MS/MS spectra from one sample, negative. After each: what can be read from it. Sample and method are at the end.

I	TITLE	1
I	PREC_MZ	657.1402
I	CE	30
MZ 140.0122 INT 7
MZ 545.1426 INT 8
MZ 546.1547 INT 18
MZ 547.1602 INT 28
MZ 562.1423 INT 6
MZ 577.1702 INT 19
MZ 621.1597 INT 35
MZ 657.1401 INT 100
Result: Neutral losses: HCl to 621.1597, HPO3 to 577.1702. Formula: undetermined. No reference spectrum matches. The spectrum may be mixed. Retention time: 175 s.

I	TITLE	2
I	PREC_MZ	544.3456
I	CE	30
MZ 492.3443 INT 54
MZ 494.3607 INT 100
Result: Tentative formulas, best first: C32H50NO4S- 0.39. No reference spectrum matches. Retention time: 176 s.

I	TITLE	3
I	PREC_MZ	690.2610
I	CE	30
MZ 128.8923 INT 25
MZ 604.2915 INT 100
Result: Tentative formulas, best first: C34H44NO12S- 0.10. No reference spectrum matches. Retention time: 176 s.

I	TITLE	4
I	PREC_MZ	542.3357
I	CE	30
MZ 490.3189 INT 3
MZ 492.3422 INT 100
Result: Tentative formulas, best first: C25H54NO7P2- 0.33. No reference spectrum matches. Retention time: 177 s.

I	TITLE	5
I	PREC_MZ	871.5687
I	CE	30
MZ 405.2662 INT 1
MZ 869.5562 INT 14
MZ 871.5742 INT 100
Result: Ion formula probably C47H84O12P-. A better scan would help confirm this. Retention time: 178 s.

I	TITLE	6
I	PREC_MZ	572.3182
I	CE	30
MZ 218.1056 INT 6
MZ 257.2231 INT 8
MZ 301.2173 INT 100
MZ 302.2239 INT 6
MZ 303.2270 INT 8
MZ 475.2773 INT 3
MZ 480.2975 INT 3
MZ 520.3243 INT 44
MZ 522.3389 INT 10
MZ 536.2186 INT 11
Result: Tentative formulas, best first: C27H46N3O10- 0.10. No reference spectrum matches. Retention time: 179 s.

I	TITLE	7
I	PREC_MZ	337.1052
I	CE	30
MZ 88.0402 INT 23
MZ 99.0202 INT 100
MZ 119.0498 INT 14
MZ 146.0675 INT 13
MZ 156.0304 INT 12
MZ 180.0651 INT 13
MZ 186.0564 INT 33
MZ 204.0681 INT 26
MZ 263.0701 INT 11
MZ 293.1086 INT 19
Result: Small ions: 88.0402 C3H6NO2-. Formula: undetermined. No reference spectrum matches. Retention time: 181 s.

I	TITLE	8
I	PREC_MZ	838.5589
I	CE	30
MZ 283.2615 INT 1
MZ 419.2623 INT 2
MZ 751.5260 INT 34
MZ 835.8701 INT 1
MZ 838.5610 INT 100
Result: Ion C46H81NO10P-, likely [M-H]- of C46H82NO10P; structure open. Class: Glycerophospholipids. Estimated probability 0.88. Retention time: 183 s.

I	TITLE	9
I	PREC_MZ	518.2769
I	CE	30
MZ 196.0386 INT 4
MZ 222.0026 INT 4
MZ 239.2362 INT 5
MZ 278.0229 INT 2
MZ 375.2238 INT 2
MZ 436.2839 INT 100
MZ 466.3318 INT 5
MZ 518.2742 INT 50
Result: Tentative formulas, best first: C28H40NO8- 0.66. The first would be C28H41NO8 as [M-H]-. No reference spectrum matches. Retention time: 184 s.

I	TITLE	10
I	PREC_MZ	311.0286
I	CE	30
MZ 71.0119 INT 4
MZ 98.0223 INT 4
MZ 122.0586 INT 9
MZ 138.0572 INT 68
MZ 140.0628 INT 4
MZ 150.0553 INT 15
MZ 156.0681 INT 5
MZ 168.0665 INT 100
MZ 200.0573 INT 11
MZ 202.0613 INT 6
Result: Tentative formulas, best first: C11H11N4O3S2- 0.16. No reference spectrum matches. Retention time: 187 s.

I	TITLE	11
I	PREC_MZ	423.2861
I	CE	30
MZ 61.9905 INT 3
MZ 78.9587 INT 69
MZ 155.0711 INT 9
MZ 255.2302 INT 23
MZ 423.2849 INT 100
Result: Ion formula probably C21H44O6P-. Possibly formed in the source. Estimated probability 0.62. Retention time: 188 s.

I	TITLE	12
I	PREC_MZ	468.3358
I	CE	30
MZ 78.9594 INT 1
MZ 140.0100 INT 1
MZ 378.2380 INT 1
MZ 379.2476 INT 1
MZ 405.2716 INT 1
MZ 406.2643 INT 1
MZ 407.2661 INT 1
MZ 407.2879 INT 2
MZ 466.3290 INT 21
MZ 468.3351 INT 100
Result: Ion formula probably C23H49NO6P-. What was isolated is the M+2 isotope of that ion. Estimated probability 0.59. Retention time: 191 s.

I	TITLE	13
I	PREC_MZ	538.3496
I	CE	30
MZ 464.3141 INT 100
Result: Ion formula probably C26H53NO8P-. Another ion of the same compound would help confirm this. Estimated probability 0.68. Retention time: 193 s.

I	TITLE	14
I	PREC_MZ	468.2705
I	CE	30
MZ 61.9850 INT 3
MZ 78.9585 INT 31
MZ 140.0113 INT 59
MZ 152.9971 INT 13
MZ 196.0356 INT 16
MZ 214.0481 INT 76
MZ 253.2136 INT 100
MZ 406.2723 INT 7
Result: Ion formula probably C21H43NO8P-. Another ion of the same compound would help confirm this. Estimated probability 0.54. Retention time: 195 s.

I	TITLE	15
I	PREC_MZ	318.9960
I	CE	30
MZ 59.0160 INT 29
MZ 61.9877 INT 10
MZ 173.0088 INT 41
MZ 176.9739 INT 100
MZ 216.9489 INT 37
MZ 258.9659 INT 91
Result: Tentative formulas, best first: C11H6ClF2N2O5- 0.23. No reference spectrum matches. Retention time: 196 s.

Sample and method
Mass spectrometer: ABI Sciex 6600 TripleTOF
Run type: pooled QC
Method: HILIC, negative mode
Sample metadata: chromatography: HILIC; ACQUITY UPLC BEH Amide (100 x 2.1mm,1.7um); material: Holobiont; sample source: holobiont
Study: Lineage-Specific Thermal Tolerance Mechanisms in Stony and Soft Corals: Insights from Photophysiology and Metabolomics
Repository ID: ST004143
